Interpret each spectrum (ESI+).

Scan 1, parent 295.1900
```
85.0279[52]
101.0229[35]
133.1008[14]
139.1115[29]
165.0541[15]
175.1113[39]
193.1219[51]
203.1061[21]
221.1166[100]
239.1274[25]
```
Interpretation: Ion C17H27O4+, likely [M+H]+ of C17H26O4; structure open. Observed at 1267 s.
Assigned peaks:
85.0279 = C4H5O2+
101.0229 = C4H5O3+
133.1008 = C10H13+
139.1115 = C9H15O+
165.0541 = C9H9O3+
175.1113 = C12H15O+
193.1219 = C12H17O2+
221.1166 = C13H17O3+ (C4H10O lost)
239.1274 = C13H19O4+ (C4H8 lost)

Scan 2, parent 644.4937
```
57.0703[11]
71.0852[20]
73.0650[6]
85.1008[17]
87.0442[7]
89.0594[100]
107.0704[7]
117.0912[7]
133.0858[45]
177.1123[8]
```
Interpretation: [M+NH4]+ of C32H66O11; a weak lead is CCCCCCCCCCCCOCCOCCOCCOCCOCCOCCOCCOCCOCCOCCO or something close to it. Likely class: Organooxygen compounds. Observed at 1178 s.
Structure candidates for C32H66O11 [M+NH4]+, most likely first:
CCCCCCCCCCCCOCCOCCOCCOCCOCCOCCOCCOCCOCCOCCO 0.51
not listed 0.49
Assigned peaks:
57.0703 = C4H9+
71.0852 = C5H11+
73.0650 = C4H9O+
85.1008 = C6H13+
87.0442 = C4H7O2+
89.0594 = C4H9O2+
107.0704 = C4H11O3+
117.0912 = C6H13O2+
133.0858 = C6H13O3+
177.1123 = C8H17O4+

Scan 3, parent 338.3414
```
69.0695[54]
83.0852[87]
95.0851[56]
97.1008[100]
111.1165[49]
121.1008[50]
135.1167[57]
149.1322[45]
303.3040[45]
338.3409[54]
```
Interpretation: Ion C22H44NO+, likely [M+H]+ of C22H43NO; structure open. Likely class: Fatty Acyls. Observed at 1277 s.
Assigned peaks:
69.0695 = C5H9+
83.0852 = C6H11+
95.0851 = C7H11+
97.1008 = C7H13+
111.1165 = C8H15+
121.1008 = C9H13+
135.1167 = C10H15+
149.1322 = C11H17+
303.3040 = C22H39+ (H2O + NH3 lost)
338.3409 = C22H44NO+ (precursor)

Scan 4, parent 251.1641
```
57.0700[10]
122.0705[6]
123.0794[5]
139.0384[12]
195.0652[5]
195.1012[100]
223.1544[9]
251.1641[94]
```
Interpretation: [M+H]+ of C15H22O3; a weak lead is 3,5-Di-Tert-Butyl-4-Hydroxybenzoic Acid, CC(C)(C)c1cc(C(=O)O)cc(C(C)(C)C)c1O or something close to it. Likely class: Benzene and substituted derivatives. Observed at 1100 s.
Structure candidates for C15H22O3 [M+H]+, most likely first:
3,5-Di-Tert-Butyl-4-Hydroxybenzoic Acid, CC(C)(C)c1cc(C(=O)O)cc(C(C)(C)C)c1O 0.27
not listed 0.73
Assigned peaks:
57.0700 = C4H9+
123.0794 = C8H11O+
139.0384 = C7H7O3+
195.1012 = C11H15O3+ (C4H8 lost)
251.1641 = C15H23O3+ (precursor)

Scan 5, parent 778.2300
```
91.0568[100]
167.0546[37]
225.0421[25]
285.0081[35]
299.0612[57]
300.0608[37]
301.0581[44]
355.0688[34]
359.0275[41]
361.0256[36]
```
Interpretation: Reads as siloxane background ion. Observed at 1365 s.

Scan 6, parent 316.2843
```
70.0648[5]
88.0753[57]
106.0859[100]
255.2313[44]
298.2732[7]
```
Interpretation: [M+H]+ of C18H37NO3; probably N,N-bis(2-hydroxyethyl)tetradecanamide, CCCCCCCCCCCCCC(=O)N(CCO)CCO or a near isomer. Likely class: Fatty Acyls. Observed at 1110 s.
Structure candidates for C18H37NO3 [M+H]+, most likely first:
N,N-bis(2-hydroxyethyl)tetradecanamide, CCCCCCCCCCCCCC(=O)N(CCO)CCO 0.73
not listed 0.27
Assigned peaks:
70.0648 = C4H8N+
88.0753 = C4H10NO+
106.0859 = C4H12NO2+
255.2313 = C16H31O2+ (C2H7NO lost)
298.2732 = C18H36NO2+ (H2O lost)

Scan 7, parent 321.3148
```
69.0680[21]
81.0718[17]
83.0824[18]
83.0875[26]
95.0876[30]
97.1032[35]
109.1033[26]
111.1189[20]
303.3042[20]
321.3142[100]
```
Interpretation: Tentative composition C22H41O+. Some main peaks are unassigned, so the spectrum may be mixed. Observed at 1329 s.

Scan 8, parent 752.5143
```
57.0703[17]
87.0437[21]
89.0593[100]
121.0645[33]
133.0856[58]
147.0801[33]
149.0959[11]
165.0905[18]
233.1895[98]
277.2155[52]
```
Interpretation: [M+NH4]+ of C38H70O13; best candidate, uncertain: CC(C)(C)CC(C)(C)c1ccc(OCCOCCOCCOCCOCCOCCOCCOCCOCCOCCOCCOCCO)cc1. Observed at 1119 s.
Structure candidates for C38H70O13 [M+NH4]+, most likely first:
CC(C)(C)CC(C)(C)c1ccc(OCCOCCOCCOCCOCCOCCOCCOCCOCCOCCOCCOCCO)cc1 0.57
CCCCCCCCc1ccc(OCCOCCOCCOCCOCCOCCOCCOCCOCCOCCOCCOCCO)cc1 0.08
not listed 0.35
Assigned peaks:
57.0703 = C4H9+
87.0437 = C4H7O2+
89.0593 = C4H9O2+
121.0645 = C8H9O+
133.0856 = C6H13O3+
147.0801 = C10H11O+
149.0959 = C10H13O+
165.0905 = C10H13O2+
233.1895 = C16H25O+
277.2155 = C18H29O2+

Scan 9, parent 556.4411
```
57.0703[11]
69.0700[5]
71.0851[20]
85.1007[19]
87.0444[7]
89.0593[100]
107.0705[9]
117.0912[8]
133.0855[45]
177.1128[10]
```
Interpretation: [M+NH4]+ of C28H58O9; probably Octaethylene glycol monododecyl ether, CCCCCCCCCCCCOCCOCCOCCOCCOCCOCCOCCOCCO or a near isomer. Likely class: Organooxygen compounds. Observed at 1183 s.
Structure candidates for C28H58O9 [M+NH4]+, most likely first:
Octaethylene glycol monododecyl ether, CCCCCCCCCCCCOCCOCCOCCOCCOCCOCCOCCOCCO 0.73
not listed 0.27
Assigned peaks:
57.0703 = C4H9+
69.0700 = C5H9+
71.0851 = C5H11+
85.1007 = C6H13+
87.0444 = C4H7O2+
89.0593 = C4H9O2+
107.0705 = C4H11O3+
117.0912 = C6H13O2+
133.0855 = C6H13O3+

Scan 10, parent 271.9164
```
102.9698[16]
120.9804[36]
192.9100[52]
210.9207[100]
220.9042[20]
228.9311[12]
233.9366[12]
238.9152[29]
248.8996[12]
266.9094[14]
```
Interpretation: Reads as inorganic or metal-containing ion. Observed at 1502 s.

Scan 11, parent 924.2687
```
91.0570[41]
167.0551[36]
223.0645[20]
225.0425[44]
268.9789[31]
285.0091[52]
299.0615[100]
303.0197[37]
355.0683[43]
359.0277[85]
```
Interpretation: Reads as siloxane background ion. Observed at 1467 s.

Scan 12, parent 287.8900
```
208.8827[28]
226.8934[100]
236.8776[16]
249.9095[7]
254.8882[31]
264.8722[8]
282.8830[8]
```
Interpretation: Reads as inorganic or metal-containing ion. Observed at 1499 s.

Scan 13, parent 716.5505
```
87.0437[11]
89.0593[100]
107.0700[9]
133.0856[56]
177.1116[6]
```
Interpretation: Ion C36H78NO12+, likely [M+NH4]+ of C36H74O12; structure open. Likely class: Organooxygen compounds. Observed at 1227 s.
Structure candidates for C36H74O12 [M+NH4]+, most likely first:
CCCCCCCCCCCCCCOCCOCCOCCOCCOCCOCCOCCOCCOCCOCCOCCO 0.46
not listed 0.54
Assigned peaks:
87.0437 = C4H7O2+
89.0593 = C4H9O2+
107.0700 = C4H11O3+
133.0856 = C6H13O3+
177.1116 = C8H17O4+

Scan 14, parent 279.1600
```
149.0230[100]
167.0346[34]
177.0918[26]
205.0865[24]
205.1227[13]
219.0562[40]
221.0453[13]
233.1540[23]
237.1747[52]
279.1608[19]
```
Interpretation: Precursor loses CH2O2 to 233.1540. Observed at 1595 s.

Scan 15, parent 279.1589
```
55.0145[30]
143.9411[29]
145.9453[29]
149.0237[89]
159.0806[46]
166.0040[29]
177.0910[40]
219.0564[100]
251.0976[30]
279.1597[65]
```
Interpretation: The ion is C16H23O4+. Observed at 1002 s.

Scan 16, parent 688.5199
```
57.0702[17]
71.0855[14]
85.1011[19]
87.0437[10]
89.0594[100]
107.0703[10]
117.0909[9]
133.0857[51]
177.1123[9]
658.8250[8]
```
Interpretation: [M+NH4]+ of C34H70O12; a weak lead is CCCCCCCCCCCCOCCOCCOCCOCCOCCOCCOCCOCCOCCOCCOCCO or something close to it. Likely class: Organooxygen compounds. Observed at 1177 s.
Structure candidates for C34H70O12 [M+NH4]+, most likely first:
CCCCCCCCCCCCOCCOCCOCCOCCOCCOCCOCCOCCOCCOCCOCCO 0.54
not listed 0.46
Assigned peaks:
57.0702 = C4H9+
71.0855 = C5H11+
85.1011 = C6H13+
87.0437 = C4H7O2+
89.0594 = C4H9O2+
107.0703 = C4H11O3+
117.0909 = C6H13O2+
133.0857 = C6H13O3+
177.1123 = C8H17O4+

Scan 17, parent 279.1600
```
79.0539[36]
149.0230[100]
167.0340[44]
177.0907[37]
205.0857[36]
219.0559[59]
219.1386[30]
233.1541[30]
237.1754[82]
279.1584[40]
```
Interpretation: Precursor loses CH2O2 to 233.1541, C2H4O2 to 219.1386. Observed at 1621 s.

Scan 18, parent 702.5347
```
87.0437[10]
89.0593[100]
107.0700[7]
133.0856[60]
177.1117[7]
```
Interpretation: Tentative composition C35H76NO12+. Observed at 1199 s.
Structure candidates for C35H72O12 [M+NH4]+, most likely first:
CCCCCCCCCCCCCOCCOCCOCCOCCOCCOCCOCCOCCOCCOCCOCCO 0.41
not listed 0.59
Assigned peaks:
87.0437 = C4H7O2+
89.0593 = C4H9O2+
107.0700 = C4H11O3+
133.0856 = C6H13O3+
177.1117 = C8H17O4+

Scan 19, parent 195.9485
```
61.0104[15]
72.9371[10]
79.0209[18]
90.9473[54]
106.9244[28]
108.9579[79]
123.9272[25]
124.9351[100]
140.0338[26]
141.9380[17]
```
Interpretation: Reads as inorganic or metal-containing ion. Observed at 1016 s.

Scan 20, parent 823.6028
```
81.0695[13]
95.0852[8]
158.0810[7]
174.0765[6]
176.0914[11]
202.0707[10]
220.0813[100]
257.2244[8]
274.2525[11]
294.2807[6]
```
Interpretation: No annotation. Observed at 1157 s.

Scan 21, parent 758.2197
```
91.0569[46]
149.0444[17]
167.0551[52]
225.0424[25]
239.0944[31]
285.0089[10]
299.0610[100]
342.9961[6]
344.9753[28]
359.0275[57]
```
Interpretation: Reads as siloxane background ion. Observed at 1361 s.

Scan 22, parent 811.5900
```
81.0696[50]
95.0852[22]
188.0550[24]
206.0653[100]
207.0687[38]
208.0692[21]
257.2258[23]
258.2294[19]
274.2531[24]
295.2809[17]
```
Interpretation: No confident match or formula. Observed at 1217 s.

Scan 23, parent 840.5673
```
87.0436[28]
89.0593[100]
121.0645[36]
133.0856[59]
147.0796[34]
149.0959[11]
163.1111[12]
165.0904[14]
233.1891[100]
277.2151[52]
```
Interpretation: Ion C42H82NO15+, likely [M+NH4]+ of C42H78O15; structure open. Observed at 1117 s.
Structure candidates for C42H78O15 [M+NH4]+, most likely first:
Triton X-100.14, CC(C)(C)CC(C)(C)c1ccc(OCCOCCOCCOCCOCCOCCOCCOCCOCCOCCOCCOCCOCCOCCO)cc1 0.30
CCCCCCCCc1ccc(OCCOCCOCCOCCOCCOCCOCCOCCOCCOCCOCCOCCOCCOCCO)cc1 0.15
not listed 0.55
Assigned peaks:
87.0436 = C4H7O2+
89.0593 = C4H9O2+
121.0645 = C8H9O+
133.0856 = C6H13O3+
147.0796 = C10H11O+
149.0959 = C10H13O+
163.1111 = C11H15O+
165.0904 = C10H13O2+
233.1891 = C16H25O+
277.2151 = C18H29O2+

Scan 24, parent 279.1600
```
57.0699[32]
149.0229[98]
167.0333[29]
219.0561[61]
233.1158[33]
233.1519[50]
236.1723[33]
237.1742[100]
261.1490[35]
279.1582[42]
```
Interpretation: Precursor loses H2O to 261.1490. Observed at 1538 s.

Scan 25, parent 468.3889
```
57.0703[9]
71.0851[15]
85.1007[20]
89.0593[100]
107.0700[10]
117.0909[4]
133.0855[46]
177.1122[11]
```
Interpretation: [M+NH4]+ of C24H50O7; a weak lead is Hexaethylene glycol monododecyl ether, CCCCCCCCCCCCOCCOCCOCCOCCOCCOCCO or something close to it. Likely class: Organooxygen compounds. Observed at 1187 s.
Structure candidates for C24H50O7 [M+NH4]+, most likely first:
Hexaethylene glycol monododecyl ether, CCCCCCCCCCCCOCCOCCOCCOCCOCCOCCO 0.54
not listed 0.46
Assigned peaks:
57.0703 = C4H9+
71.0851 = C5H11+
85.1007 = C6H13+
107.0700 = C4H11O3+
117.0909 = C6H13O2+

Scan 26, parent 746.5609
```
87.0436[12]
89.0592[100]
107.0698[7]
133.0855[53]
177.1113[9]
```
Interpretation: Ion C37H80NO13+, likely [M+NH4]+ of C37H76O13; structure open. Likely class: Organooxygen compounds. Observed at 1197 s.
Structure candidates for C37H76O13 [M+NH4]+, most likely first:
CCCCCCCCCCCCCOCCOCCOCCOCCOCCOCCOCCOCCOCCOCCOCCOCCO 0.46
CC(C)CCCCCCCCCCOCCOCCOCCOCCOCCOCCOCCOCCOCCOCCOCCOCCO 0.04
not listed 0.50
Assigned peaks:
87.0436 = C4H7O2+
89.0592 = C4H9O2+
107.0698 = C4H11O3+
133.0855 = C6H13O3+
177.1113 = C8H17O4+

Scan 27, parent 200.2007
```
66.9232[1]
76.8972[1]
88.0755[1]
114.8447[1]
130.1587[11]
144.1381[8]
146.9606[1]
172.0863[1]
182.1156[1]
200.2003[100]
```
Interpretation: Tentative composition C12H26NO+. This spectrum alone may not be enough to confirm it. Observed at 1099 s.
Structure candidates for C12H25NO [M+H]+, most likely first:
N,N-dibutylbutanamide, CCCCN(CCCC)C(=O)CCC 0.20
N,N-dibutyl-2-methylpropanamide, CCCCN(CCCC)C(=O)C(C)C 0.10
not listed 0.70
Assigned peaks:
88.0755 = C4H10NO+
130.1587 = C8H20N+ (C4H6O lost)
144.1381 = C8H18NO+ (C4H8 lost)
200.2003 = C12H26NO+ (precursor)

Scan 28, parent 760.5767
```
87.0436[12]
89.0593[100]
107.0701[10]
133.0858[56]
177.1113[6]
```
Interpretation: [M+NH4]+ of C38H78O13; a weak lead is CCCCCCCCCCCCCCOCCOCCOCCOCCOCCOCCOCCOCCOCCOCCOCCOCCO or something close to it. Likely class: Organooxygen compounds. Observed at 1229 s.
Structure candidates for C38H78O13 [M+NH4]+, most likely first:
CCCCCCCCCCCCCCOCCOCCOCCOCCOCCOCCOCCOCCOCCOCCOCCOCCO 0.62
not listed 0.38
Assigned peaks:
87.0436 = C4H7O2+
89.0593 = C4H9O2+
107.0701 = C4H11O3+
133.0858 = C6H13O3+
177.1113 = C8H17O4+

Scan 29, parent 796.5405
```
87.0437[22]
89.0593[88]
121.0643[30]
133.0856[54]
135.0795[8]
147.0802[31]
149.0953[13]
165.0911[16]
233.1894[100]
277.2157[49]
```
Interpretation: [M+NH4]+ of C40H74O14; a weak lead is Triton X-100.13, CC(C)(C)CC(C)(C)c1ccc(OCCOCCOCCOCCOCCOCCOCCOCCOCCOCCOCCOCCOCCO)cc1 or something close to it. Observed at 1119 s.
Structure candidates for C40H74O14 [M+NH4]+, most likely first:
Triton X-100.13, CC(C)(C)CC(C)(C)c1ccc(OCCOCCOCCOCCOCCOCCOCCOCCOCCOCCOCCOCCOCCO)cc1 0.33
CCCCCCCCc1ccc(OCCOCCOCCOCCOCCOCCOCCOCCOCCOCCOCCOCCOCCO)cc1 0.17
not listed 0.50
Assigned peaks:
87.0437 = C4H7O2+
89.0593 = C4H9O2+
121.0643 = C8H9O+
133.0856 = C6H13O3+
135.0795 = C9H11O+
147.0802 = C10H11O+
149.0953 = C10H13O+
165.0911 = C10H13O2+
233.1894 = C16H25O+
277.2157 = C18H29O2+

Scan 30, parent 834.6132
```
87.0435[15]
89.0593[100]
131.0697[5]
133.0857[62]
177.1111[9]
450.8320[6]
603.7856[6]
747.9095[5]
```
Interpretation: Unknown. Observed at 1192 s.

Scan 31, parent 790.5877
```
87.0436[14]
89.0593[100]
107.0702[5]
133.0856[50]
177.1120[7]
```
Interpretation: Tentative composition C39H84NO14+. Observed at 1193 s.
Structure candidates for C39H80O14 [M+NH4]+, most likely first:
CCCCCCCCCCCCCOCCOCCOCCOCCOCCOCCOCCOCCOCCOCCOCCOCCOCCO 0.47
not listed 0.53
Assigned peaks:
87.0436 = C4H7O2+
89.0593 = C4H9O2+
107.0702 = C4H11O3+
133.0856 = C6H13O3+
177.1120 = C8H17O4+

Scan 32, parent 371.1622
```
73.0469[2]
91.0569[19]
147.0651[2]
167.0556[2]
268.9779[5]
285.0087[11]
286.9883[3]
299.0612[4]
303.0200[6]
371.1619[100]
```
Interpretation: Reads as siloxane background ion. Observed at 1261 s.

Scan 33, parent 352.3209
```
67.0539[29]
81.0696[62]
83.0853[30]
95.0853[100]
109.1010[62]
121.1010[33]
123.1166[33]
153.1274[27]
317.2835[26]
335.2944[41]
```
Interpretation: Ion C22H42NO2+, likely [M+NH4]+ of C22H38O2; structure open. Likely class: Fatty Acyls. Observed at 1218 s.
Assigned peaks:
67.0539 = C5H7+
81.0696 = C6H9+
83.0853 = C6H11+
95.0853 = C7H11+
109.1010 = C8H13+
121.1010 = C9H13+
123.1166 = C9H15+
153.1274 = C10H17O+
317.2835 = C22H37O+ (H2O + NH3 lost)
335.2944 = C22H39O2+ (NH3 lost)

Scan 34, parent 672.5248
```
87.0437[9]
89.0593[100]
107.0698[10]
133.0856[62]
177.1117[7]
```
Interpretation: Ion C34H74NO11+, likely [M+NH4]+ of C34H70O11; structure open. Likely class: Organooxygen compounds. Observed at 1230 s.
Structure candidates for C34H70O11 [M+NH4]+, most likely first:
CCCCCCCCCCCCCCOCCOCCOCCOCCOCCOCCOCCOCCOCCOCCO 0.28
CCCCCCCCCCCCC(C)OCCOCCOCCOCCOCCOCCOCCOCCOCCOCCO (in silico) 0.05
not listed 0.67
Assigned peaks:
87.0437 = C4H7O2+
89.0593 = C4H9O2+
107.0698 = C4H11O3+
133.0856 = C6H13O3+
177.1117 = C8H17O4+

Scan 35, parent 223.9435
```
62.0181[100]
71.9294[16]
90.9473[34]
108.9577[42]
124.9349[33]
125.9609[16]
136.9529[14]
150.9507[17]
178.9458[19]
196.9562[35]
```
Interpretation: Reads as inorganic or metal-containing ion. Observed at 1005 s.

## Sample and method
Instrument: LTQ Orbitrap Elite
Material: palytoxin standard
Run type: standard
Title: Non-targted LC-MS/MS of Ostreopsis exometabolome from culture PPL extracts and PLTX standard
